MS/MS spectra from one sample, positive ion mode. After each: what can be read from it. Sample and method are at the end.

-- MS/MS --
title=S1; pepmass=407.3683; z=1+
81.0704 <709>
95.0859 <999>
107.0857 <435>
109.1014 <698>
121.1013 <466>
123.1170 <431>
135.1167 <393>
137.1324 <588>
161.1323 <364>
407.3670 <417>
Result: Small ions: 161.1323 C12H17+, 137.1324 C10H17+, 135.1167 C10H15+, 123.1170 C9H15+, 121.1013 C9H13+, 109.1014 C8H13+, 107.0857 C8H11+, 95.0859 C7H11+, 81.0704 C6H9+. Eluted at 481 s.

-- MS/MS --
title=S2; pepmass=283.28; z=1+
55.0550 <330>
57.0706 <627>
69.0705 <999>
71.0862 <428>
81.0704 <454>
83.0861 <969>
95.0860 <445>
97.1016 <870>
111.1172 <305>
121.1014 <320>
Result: Small ions: 83.0861 C6H11+, 81.0704 C6H9+, 71.0862 C5H11+. Eluted at 481 s.

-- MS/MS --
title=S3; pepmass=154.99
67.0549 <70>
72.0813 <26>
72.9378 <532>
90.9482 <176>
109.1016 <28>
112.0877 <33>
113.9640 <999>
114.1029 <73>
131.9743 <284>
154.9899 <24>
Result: Reads as inorganic or metal-containing ion. Estimated probability 0.80. Eluted at 481 s.

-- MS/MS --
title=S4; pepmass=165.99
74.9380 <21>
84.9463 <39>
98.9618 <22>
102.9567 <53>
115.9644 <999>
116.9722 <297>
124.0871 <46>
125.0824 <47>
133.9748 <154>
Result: Reads as inorganic or metal-containing ion. Estimated probability 0.80. Eluted at 481 s.

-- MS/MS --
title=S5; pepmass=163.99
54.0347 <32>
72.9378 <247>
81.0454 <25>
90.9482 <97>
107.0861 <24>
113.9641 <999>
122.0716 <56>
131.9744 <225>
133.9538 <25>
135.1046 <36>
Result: Reads as inorganic or metal-containing ion. Estimated probability 0.80. Eluted at 482 s.

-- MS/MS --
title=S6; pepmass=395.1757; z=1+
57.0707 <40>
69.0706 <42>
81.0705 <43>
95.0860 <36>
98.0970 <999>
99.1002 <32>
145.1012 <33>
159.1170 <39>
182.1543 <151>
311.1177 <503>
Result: Small ions: 98.0970 C6H12N+. Eluted at 482 s.

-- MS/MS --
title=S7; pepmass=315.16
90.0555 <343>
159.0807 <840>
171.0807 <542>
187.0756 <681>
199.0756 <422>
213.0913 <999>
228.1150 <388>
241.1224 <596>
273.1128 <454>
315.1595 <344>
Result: Reads as calcium adduct ion (CaC16H28O2Na+). Estimated probability 0.64. Eluted at 482 s.

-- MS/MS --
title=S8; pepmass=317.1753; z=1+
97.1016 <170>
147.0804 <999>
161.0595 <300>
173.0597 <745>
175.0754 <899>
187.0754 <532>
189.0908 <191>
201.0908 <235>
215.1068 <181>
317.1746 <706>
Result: Small ions: 97.1016 C7H13+. Eluted at 483 s.

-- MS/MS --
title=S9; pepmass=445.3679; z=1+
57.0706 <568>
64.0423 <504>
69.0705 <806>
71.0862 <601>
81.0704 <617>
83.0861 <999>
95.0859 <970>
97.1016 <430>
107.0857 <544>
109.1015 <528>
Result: Small ions: 109.1015 C8H13+, 107.0857 C8H11+, 97.1016 C7H13+, 95.0859 C7H11+, 83.0861 C6H11+, 81.0704 C6H9+, 71.0862 C5H11+, 69.0705 C5H9+. Eluted at 484 s.

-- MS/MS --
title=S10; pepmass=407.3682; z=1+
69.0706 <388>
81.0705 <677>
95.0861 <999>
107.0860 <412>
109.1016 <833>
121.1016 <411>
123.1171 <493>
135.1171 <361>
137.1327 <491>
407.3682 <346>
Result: Small ions: 137.1327 C10H17+, 135.1171 C10H15+, 123.1171 C9H15+, 121.1016 C9H13+, 109.1016 C8H13+, 107.0860 C8H11+, 95.0861 C7H11+. Eluted at 484 s.

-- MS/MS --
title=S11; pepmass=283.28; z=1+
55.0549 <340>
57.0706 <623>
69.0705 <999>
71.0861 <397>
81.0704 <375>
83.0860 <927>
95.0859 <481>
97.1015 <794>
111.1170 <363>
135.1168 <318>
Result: Small ions: 83.0860 C6H11+, 81.0704 C6H9+, 71.0861 C5H11+, 69.0705 C5H9+. Eluted at 484 s.

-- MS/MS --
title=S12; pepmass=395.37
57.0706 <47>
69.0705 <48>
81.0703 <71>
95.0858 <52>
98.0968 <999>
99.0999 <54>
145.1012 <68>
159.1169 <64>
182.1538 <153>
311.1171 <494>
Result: Small ions: 159.1169 C12H15+, 145.1012 C11H13+, 98.0968 C6H12N+, 95.0858 C7H11+, 81.0703 C6H9+. Eluted at 485 s.

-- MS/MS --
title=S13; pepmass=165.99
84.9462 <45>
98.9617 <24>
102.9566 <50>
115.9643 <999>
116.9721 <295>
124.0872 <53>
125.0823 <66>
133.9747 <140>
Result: Reads as inorganic or metal-containing ion. Estimated probability 0.80. Eluted at 485 s.

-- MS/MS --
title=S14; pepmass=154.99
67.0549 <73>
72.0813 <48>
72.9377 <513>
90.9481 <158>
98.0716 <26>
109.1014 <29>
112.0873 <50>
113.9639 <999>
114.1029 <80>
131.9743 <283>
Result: Reads as inorganic or metal-containing ion. Estimated probability 0.80. Eluted at 485 s.

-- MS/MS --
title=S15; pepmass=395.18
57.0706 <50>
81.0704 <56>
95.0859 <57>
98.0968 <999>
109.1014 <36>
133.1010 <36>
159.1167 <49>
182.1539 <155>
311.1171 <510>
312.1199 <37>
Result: Small ions: 98.0968 C6H12N+, 95.0859 C7H11+, 81.0704 C6H9+. Eluted at 485 s.

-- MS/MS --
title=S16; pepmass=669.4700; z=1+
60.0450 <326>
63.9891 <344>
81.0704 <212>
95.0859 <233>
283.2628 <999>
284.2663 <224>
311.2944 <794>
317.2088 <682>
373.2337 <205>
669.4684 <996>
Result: Small ions: 95.0859 C7H11+, 81.0704 C6H9+. Eluted at 486 s.

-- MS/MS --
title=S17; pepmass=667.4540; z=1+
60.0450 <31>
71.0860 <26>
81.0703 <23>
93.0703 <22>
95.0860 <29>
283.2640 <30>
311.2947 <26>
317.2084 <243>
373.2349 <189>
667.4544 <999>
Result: Small ions: 95.0860 C7H11+, 93.0703 C7H9+, 81.0703 C6H9+, 71.0860 C5H11+. Eluted at 486 s.

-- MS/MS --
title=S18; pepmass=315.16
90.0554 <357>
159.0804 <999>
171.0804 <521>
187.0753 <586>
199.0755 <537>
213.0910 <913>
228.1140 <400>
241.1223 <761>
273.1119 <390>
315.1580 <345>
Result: Reads as calcium adduct ion (CaC16H28O2Na+). Estimated probability 0.64. Eluted at 486 s.

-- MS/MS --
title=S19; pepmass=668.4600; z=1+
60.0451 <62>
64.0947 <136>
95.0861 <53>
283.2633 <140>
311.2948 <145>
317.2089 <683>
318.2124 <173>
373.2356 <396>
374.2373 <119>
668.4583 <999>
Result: Ion formula probably C39H64NaO7+. What was isolated is the M+1 isotope of that ion. Estimated probability 0.73. Eluted at 486 s.

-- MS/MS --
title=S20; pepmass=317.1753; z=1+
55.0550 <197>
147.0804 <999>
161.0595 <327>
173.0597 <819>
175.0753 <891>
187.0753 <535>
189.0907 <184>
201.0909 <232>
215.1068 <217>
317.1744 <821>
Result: No confident match or formula. Eluted at 487 s.

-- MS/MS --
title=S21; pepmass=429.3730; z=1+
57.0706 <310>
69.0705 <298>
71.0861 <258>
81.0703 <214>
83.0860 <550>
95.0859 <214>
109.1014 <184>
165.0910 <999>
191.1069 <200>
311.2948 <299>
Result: Small ions: 109.1014 C8H13+, 95.0859 C7H11+, 83.0860 C6H11+, 81.0703 C6H9+, 71.0861 C5H11+, 69.0705 C5H9+. Eluted at 487 s.

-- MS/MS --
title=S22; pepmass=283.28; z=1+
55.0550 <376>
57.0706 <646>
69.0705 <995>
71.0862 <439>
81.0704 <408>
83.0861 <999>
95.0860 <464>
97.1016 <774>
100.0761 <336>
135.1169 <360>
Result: Small ions: 83.0861 C6H11+, 81.0704 C6H9+, 71.0862 C5H11+, 69.0705 C5H9+. Eluted at 488 s.

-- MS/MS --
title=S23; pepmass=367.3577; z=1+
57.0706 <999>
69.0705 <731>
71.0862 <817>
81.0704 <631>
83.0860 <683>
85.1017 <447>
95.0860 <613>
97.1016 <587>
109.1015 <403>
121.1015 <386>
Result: Small ions: 121.1015 C9H13+, 109.1015 C8H13+, 97.1016 C7H13+, 95.0860 C7H11+, 85.1017 C6H13+, 83.0860 C6H11+, 81.0704 C6H9+. Eluted at 488 s.

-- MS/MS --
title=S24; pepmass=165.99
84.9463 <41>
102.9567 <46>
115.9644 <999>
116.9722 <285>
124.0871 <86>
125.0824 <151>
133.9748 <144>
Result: Reads as inorganic or metal-containing ion. Estimated probability 0.80. Eluted at 488 s.

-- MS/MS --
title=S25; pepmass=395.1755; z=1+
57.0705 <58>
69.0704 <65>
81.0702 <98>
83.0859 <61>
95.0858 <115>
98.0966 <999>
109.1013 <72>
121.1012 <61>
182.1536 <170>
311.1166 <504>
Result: Small ions: 121.1012 C9H13+, 109.1013 C8H13+, 98.0966 C6H12N+, 95.0858 C7H11+, 83.0859 C6H11+, 81.0702 C6H9+, 69.0704 C5H9+. Eluted at 489 s.

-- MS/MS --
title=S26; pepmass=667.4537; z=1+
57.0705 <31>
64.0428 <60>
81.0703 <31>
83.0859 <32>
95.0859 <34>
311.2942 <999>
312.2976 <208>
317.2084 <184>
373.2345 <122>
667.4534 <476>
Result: Not annotated. Eluted at 489 s.

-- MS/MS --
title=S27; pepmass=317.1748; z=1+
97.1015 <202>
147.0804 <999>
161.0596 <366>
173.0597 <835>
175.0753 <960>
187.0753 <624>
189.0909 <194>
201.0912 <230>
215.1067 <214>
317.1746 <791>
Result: Small ions: 97.1015 C7H13+. Eluted at 490 s.

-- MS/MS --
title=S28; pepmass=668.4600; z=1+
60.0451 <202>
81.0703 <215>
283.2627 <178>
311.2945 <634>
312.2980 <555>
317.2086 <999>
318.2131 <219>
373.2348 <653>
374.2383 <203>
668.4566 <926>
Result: Small ions: 81.0703 C6H9+. Eluted at 491 s.

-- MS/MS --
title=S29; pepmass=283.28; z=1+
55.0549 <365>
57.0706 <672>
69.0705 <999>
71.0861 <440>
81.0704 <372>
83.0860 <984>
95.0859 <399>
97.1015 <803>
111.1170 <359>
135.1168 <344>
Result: Small ions: 83.0860 C6H11+, 81.0704 C6H9+, 71.0861 C5H11+, 69.0705 C5H9+. Eluted at 491 s.

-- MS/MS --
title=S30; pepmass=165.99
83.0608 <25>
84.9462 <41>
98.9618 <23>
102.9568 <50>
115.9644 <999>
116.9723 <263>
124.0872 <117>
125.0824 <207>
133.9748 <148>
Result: Reads as inorganic or metal-containing ion. Estimated probability 0.80. Eluted at 492 s.

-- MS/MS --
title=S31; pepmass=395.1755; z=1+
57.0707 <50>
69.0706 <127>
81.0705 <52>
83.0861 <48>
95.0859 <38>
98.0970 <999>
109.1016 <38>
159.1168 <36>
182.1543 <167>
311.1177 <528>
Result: Small ions: 98.0970 C6H12N+, 81.0705 C6H9+. Eluted at 492 s.

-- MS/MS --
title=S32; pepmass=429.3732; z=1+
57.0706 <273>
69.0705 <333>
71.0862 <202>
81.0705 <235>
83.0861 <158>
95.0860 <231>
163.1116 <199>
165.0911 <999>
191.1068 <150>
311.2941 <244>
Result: Small ions: 163.1116 C11H15O+, 95.0860 C7H11+, 83.0861 C6H11+, 81.0705 C6H9+, 71.0862 C5H11+. Eluted at 493 s.

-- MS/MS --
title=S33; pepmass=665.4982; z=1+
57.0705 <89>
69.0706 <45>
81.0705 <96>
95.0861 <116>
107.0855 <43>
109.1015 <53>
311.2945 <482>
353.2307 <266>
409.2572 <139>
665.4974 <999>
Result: Small ions: 109.1015 C8H13+, 107.0855 C8H11+, 95.0861 C7H11+. Eluted at 493 s.

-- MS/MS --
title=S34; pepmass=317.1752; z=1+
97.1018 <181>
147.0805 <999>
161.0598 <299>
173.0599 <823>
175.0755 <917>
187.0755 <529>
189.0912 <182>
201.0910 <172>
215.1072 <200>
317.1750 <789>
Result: Small ions: 97.1018 C7H13+. Eluted at 494 s.

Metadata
Species: Euphorbiaceae
Acquired on: Q-Exactive Plus
Preparation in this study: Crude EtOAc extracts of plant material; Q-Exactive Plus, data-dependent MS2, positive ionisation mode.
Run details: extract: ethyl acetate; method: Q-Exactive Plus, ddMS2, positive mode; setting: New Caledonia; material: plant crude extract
Project: New Caledonian Euphorbiaceae part1
